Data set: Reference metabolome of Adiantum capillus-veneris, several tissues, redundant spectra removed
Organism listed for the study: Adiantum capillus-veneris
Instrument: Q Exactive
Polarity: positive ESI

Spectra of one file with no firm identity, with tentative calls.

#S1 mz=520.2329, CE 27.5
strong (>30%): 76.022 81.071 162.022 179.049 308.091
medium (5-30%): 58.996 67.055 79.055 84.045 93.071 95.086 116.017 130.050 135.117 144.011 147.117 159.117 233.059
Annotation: C22H38N3O9S+; most likely C22H37N3O9S as [M+H]+. No structure assigned. Class: Carboxylic acids and derivatives.
Annotated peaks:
58.996 = C2H3S+
67.055 = C5H7+
76.022 = C2H6NS+
79.055 = C6H7+
81.071 = C6H9+
84.045 = C4H6NO+
93.071 = C7H9+
95.086 = C7H11+
116.017 = C4H6NOS+
130.050 = C5H8NO3+
135.117 = C10H15+
144.011 = C5H6NO2S+
147.117 = C11H15+
159.117 = C12H15+
162.022 = C5H8NO3S+
233.059 = C8H13N2O4S+
308.091 = C10H18N3O6S+

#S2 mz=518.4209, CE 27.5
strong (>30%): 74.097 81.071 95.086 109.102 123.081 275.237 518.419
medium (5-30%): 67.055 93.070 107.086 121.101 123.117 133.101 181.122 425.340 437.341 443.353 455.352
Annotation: Best ion formula, uncertain: C32H56NO4+.
Annotated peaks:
67.055 = C5H7+
74.097 = C4H12N+
81.071 = C6H9+
93.070 = C7H9+
95.086 = C7H11+
107.086 = C8H11+
109.102 = C8H13+
121.101 = C9H13+
123.081 = C8H11O+
123.117 = C9H15+
133.101 = C10H13+
181.122 = C11H17O2+
275.237 = C19H31O+
443.353 = C29H47O3+ (C3H9NO lost)
455.352 = C30H47O3+ (C2H9NO lost)
518.419 = precursor

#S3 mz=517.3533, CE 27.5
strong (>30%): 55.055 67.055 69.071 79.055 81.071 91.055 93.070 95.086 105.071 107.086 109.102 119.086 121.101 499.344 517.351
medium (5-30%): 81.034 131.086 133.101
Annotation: Best ion formula, uncertain: C31H49O6+.
Annotated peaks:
55.055 = C4H7+
67.055 = C5H7+
69.071 = C5H9+
79.055 = C6H7+
81.034 = C5H5O+
81.071 = C6H9+
91.055 = C7H7+
93.070 = C7H9+
95.086 = C7H11+
105.071 = C8H9+
107.086 = C8H11+
109.102 = C8H13+
119.086 = C9H11+
121.101 = C9H13+
131.086 = C10H11+
133.101 = C10H13+
499.344 = C31H47O5+ (H2O lost)
517.351 = precursor

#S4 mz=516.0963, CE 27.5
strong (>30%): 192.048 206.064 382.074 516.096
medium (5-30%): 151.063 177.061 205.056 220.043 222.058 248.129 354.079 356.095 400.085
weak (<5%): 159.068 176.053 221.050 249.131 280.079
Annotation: Candidate ion formulas, none certain: C24H22NO10S+, score 0.41.

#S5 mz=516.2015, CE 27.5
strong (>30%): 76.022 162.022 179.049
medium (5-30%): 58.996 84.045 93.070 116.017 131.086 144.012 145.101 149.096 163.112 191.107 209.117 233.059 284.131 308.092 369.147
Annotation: C22H34N3O9S+; most likely C22H33N3O9S as [M+H]+. No structure assigned. Class: Carboxylic acids and derivatives.
Chance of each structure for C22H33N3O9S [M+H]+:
CCC=CCC1C(=O)CC(SCC(NC(=O)CCC(N)C(=O)O)C(=O)NCC(=O)O)C1CC(=O)O (in silico), p=0.06
CCC=CC(SCC(NC(=O)CCC(N)C(=O)O)C(=O)NCC(=O)O)C1C(=O)CCC1CC(=O)O (in silico), p=0.04
not listed, p=0.90
Annotated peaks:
58.996 = C2H3S+
76.022 = C2H6NS+
84.045 = C4H6NO+
93.070 = C7H9+
116.017 = C4H6NOS+
131.086 = C10H11+
144.012 = C5H6NO2S+
145.101 = C11H13+
149.096 = C10H13O+
162.022 = C5H8NO3S+
163.112 = C11H15O+
191.107 = C12H15O2+
209.117 = C12H17O3+
233.059 = C8H13N2O4S+
284.131 = C14H22NO3S+
308.092 = C10H18N3O6S+

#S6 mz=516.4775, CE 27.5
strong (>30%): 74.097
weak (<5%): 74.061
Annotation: Best ion formula, uncertain: C34H62NO2+.

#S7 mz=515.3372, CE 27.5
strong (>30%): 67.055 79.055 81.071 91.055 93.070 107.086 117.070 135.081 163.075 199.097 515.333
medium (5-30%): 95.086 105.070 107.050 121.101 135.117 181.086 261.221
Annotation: Fragments with one fitting formula: 135.117 C10H15+, 135.081 C9H11O+, 121.101 C9H13+, 117.070 C9H9+, 107.086 C8H11+, 107.050 C7H7O+, 105.070 C8H9+, 95.086 C7H11+, 93.070 C7H9+, 91.055 C7H7+, 81.071 C6H9+.

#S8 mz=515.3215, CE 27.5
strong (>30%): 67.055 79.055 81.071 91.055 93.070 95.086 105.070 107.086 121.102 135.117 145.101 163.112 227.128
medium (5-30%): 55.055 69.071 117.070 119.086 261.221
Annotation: Fragments with one fitting formula: 163.112 C11H15O+, 145.101 C11H13+, 135.117 C10H15+, 121.102 C9H13+, 119.086 C9H11+, 117.070 C9H9+, 107.086 C8H11+, 105.070 C8H9+, 95.086 C7H11+, 93.070 C7H9+, 91.055 C7H7+.
